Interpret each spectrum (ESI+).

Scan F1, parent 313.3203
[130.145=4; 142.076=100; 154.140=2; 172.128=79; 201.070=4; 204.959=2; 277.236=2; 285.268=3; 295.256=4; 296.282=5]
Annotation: The ion is C19H41N2O+. This scan alone may not settle the call. Much of the strong signal is not assigned to this ion. tR 676 s.

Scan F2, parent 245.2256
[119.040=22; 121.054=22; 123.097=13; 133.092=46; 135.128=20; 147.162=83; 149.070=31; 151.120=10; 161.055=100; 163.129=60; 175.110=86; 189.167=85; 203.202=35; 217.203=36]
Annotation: The ion is C18H29+. This scan alone may not settle the call. Much of the strong signal is not assigned to this ion. tR 670 s.

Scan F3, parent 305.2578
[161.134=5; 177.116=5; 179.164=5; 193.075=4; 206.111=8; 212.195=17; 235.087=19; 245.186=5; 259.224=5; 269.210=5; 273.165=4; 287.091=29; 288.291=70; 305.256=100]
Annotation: The ion is C19H33N2O+. This scan alone may not settle the call. tR 677 s.

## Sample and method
Organism: Mus musculus
Mass spectrometer: LTQ Orbitrap Velos
Method: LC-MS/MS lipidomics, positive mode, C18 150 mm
Material: brain cortex
Treatment: West Nile virus E218A mutant
Strain: C57BL/6J
Time: 2 days
Extract: MPLEx chloroform/methanol, lipid phase
Dataset: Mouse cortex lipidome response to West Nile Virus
Tags: omics, lipidomics, WNV
MassIVE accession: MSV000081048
